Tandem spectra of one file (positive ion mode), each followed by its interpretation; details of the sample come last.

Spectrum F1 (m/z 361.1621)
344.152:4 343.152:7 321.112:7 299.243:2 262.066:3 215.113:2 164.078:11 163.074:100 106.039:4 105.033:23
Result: Tentative composition C20H25O6+. Another ion of the same compound would help confirm this. Estimated probability 0.54. tR 1.9 min.
Assigned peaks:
- 343.152 C20H23O5+ loss of H2O
- 163.074 C10H11O2+
- 105.033 C7H5O+

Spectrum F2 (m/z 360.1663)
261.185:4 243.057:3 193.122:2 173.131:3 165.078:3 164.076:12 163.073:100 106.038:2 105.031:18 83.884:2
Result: Tentative composition C16H26NO8+. A better scan would help confirm this. Estimated probability 0.61. tR 4.5 min.
Assigned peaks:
- 163.073 C10H11O2+
- 105.031 C7H5O+

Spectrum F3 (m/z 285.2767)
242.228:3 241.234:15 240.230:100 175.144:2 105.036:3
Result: Tentative composition C18H37O2+. A better scan would help confirm this. tR 4.5 min.

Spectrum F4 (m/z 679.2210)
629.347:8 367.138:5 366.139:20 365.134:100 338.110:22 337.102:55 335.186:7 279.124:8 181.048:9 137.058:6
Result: Tentative composition C30H40NaO16+. Another ion of the same compound would help confirm this. Estimated probability 0.57. tR 3.1 min.
Assigned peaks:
- 335.186 C19H27O5+
- 279.124 C15H19O5+

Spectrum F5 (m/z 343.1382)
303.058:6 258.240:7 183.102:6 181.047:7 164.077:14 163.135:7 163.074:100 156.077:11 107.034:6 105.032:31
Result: Tentative composition C16H23O8+. Estimated probability 0.65. tR 0.8 min.
Assigned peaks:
- 183.102 C10H15O3+
- 181.047 C9H9O4+
- 163.074 C10H11O2+
- 105.032 C7H5O+
Chance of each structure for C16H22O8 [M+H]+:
- 10% O=C(OCCCOC1OC(CO)C(O)C(O)C1O)c1ccccc1 (in silico)
- 90% something else

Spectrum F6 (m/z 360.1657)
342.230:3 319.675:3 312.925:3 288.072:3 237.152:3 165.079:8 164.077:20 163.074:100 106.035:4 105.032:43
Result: Ion C16H26NO8+, likely [M+NH4]+ of C16H22O8; structure open. A better scan would help confirm this. Estimated probability 0.74. tR 1.5 min.
Assigned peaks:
- 163.074 C10H11O2+
- 105.032 C7H5O+

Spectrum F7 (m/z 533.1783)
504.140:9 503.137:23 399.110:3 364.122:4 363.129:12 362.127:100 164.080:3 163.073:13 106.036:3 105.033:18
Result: Tentative composition C30H29O9+. Another ion of the same compound would help confirm this. Estimated probability 0.63. tR 5.9 min.
Assigned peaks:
- 503.137 C28H23O9+ loss of C2H6
- 163.073 C10H11O2+
- 105.033 C7H5O+

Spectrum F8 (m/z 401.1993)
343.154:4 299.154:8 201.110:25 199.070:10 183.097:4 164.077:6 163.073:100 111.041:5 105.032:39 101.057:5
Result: Ion C23H29O6+, likely [M+H]+ of C23H28O6; structure open. Class: Benzene and substituted derivatives. A better scan would help confirm this. Estimated probability 0.75. tR 6.1 min.
Assigned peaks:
- 201.110 C10H17O4+
- 163.073 C10H11O2+
- 105.032 C7H5O+
Chance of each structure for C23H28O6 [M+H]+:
- 39% 2-[2-(2-benzoyloxypropoxy)propoxy]propyl benzoate, CC(COC(=O)c1ccccc1)OCC(C)OCC(C)OC(=O)c1ccccc1
- 13% 3-[3-(3-benzoyloxypropoxy)propoxy]propyl benzoate, O=C(OCCCOCCCOCCCOC(=O)c1ccccc1)c1ccccc1
- 48% something else

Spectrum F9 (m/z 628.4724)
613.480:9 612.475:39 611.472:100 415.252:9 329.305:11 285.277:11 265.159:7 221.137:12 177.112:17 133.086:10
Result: Tentative composition C34H66N3O5S+. Estimated probability 0.50. tR 7.3 min.
Assigned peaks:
- 415.252 C22H39O5S+
- 329.305 C20H41O3+
- 285.277 C18H37O2+
Chance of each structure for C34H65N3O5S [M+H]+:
- 36% Squalamine, CC(C)C(CCC(C)C1CCC2C3C(O)CC4CC(NCCCNCCCCN)CCC4(C)C3CCC12C)OS(=O)(=O)O
- 64% something else

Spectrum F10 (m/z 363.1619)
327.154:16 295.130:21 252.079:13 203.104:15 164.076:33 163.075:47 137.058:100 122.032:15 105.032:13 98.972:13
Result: Tentative composition C20H24FO5+. A better scan would help confirm this. Estimated probability 0.77. tR 2.9 min.
Assigned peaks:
- 327.154 C20H23O4+ loss of HFO
- 203.104 C13H15O2+

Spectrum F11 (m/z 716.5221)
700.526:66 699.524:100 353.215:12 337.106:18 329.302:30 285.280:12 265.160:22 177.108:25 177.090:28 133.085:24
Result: Tentative composition C35H74NO13+. tR 7.2 min.

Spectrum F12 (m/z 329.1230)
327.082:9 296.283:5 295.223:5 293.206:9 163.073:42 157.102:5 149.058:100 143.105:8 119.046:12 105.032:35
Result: Tentative composition C16H17N4O4+. Estimated probability 0.58. tR 5.7 min.
Assigned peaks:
- 149.058 C9H9O2+
- 119.046 C3H7N2O3+

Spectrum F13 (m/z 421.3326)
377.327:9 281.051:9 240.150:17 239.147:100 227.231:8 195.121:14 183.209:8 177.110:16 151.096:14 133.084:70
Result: Tentative composition C26H45O4+. A better scan would help confirm this. tR 6.9 min.

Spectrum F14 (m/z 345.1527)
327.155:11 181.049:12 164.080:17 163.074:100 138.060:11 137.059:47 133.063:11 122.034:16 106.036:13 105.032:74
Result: Tentative composition C14H26NaO8+. The call may need more than this one scan. Estimated probability 0.54. tR 3.2 min.
Assigned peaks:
- 181.049 C9H9O4+
- 137.059 C8H9O2+

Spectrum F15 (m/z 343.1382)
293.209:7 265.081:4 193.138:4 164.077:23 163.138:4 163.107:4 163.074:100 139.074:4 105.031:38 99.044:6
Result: Tentative composition C16H23O8+. Another ion of the same compound would help confirm this. Estimated probability 0.57. tR 4.3 min.
Assigned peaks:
- 163.074 C10H11O2+
- 105.031 C7H5O+
- 99.044 C5H7O2+

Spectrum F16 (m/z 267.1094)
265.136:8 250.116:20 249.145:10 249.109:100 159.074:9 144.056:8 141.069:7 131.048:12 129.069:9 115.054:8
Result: Tentative composition C14H16N2NaO2+. Another ion of the same compound would help confirm this. Much of the strong signal is not assigned to this ion. tR 2.8 min.

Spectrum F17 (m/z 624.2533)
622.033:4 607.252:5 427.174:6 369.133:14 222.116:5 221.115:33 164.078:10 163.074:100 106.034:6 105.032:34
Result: Tentative composition C26H42NO16+. A better scan would help confirm this. Estimated probability 0.69. tR 7.0 min.
Assigned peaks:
- 369.133 C14H25O11+
- 221.115 C13H17O3+
- 163.074 C10H11O2+
- 105.032 C7H5O+

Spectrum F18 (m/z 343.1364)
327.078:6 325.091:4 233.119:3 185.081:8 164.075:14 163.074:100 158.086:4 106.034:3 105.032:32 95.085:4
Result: Tentative composition C16H23O8+. Another ion of the same compound would help confirm this. Estimated probability 0.67. tR 2.1 min.
Assigned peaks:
- 185.081 C9H13O4+
- 163.074 C10H11O2+
- 105.032 C7H5O+

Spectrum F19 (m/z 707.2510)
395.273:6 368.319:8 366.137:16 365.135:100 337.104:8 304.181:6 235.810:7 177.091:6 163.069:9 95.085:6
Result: Tentative composition C32H44NaO16+. Estimated probability 0.63. tR 5.7 min.
Assigned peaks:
- 177.091 C11H13O2+
- 95.085 C7H11+

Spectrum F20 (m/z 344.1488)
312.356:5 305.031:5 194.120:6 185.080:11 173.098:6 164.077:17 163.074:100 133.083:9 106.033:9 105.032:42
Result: Tentative composition C19H22NO5+. A better scan would help confirm this. Estimated probability 0.77. tR 1.9 min.
Assigned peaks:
- 185.080 C9H13O4+
- 163.074 C10H11O2+
- 105.032 C7H5O+

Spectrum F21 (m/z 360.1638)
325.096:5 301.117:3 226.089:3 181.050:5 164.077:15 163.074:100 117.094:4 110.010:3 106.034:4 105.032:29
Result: Ion C16H26NO8+, likely [M+NH4]+ of C16H22O8; structure open. A better scan would help confirm this. Estimated probability 0.73. tR 2.2 min.
Assigned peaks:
- 163.074 C10H11O2+
- 105.032 C7H5O+

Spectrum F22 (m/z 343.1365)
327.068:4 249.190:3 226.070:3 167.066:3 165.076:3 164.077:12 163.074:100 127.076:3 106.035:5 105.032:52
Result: Tentative composition C16H23O8+. Estimated probability 0.65. tR 1.6 min.
Assigned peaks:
- 163.074 C10H11O2+
- 105.032 C7H5O+
Chance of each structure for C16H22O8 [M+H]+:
- 10% O=C(OCCCOC1OC(CO)C(O)C(O)C1O)c1ccccc1 (in silico)
- 90% something else

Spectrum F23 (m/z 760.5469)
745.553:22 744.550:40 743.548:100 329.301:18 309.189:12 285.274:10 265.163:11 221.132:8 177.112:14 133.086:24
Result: Tentative composition C37H78NO14+. tR 7.2 min.

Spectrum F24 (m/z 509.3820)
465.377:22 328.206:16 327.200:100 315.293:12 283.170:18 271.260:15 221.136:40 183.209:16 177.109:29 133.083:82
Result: Tentative composition C30H53O6+. A better scan would help confirm this. Much of the strong signal is not assigned to this ion. tR 6.9 min.

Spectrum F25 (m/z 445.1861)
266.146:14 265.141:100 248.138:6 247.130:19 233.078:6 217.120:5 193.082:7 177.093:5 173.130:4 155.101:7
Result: Tentative composition C22H30NaO8+. A better scan would help confirm this. Estimated probability 0.57. tR 2.3 min.
Assigned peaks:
- 193.082 C9H14NaO3+

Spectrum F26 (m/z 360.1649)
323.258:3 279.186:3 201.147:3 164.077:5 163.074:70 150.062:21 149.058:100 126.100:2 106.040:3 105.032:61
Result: Tentative composition C16H26NO8+. Estimated probability 0.61. tR 5.4 min.
Assigned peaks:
- 163.074 C10H11O2+
- 149.058 C9H9O2+
- 105.032 C7H5O+

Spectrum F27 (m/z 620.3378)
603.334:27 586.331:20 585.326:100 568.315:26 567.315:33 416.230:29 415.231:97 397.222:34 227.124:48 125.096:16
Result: Tentative composition C30H51O13+. The selected precursor is its M+1 isotope peak. tR 5.2 min.

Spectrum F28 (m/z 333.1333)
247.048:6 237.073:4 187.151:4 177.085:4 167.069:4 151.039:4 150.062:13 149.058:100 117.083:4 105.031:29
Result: Tentative composition C18H21O6+. Another ion of the same compound would help confirm this. Estimated probability 0.76. tR 1.7 min.
Assigned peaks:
- 237.073 C12H13O5+ loss of C6H8O
- 167.069 C9H11O3+
- 149.058 C9H9O2+
- 105.031 C7H5O+

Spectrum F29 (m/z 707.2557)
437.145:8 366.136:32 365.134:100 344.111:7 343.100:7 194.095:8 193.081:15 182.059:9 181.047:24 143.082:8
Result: Tentative composition C32H44NaO16+. A better scan would help confirm this. Estimated probability 0.78. tR 3.1 min.
Assigned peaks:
- 193.081 C9H14NaO3+

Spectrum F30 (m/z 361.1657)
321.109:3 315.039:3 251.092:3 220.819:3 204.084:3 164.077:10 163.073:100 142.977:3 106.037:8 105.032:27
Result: Tentative composition C20H25O6+. Another ion of the same compound would help confirm this. Estimated probability 0.70. tR 1.5 min.
Assigned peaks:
- 163.073 C10H11O2+
- 105.032 C7H5O+

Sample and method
Organism or sample type: Homo sapiens
Acquired on: maXis
Preparation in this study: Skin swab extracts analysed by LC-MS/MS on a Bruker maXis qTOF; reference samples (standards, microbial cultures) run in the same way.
Material: skin swab
Title: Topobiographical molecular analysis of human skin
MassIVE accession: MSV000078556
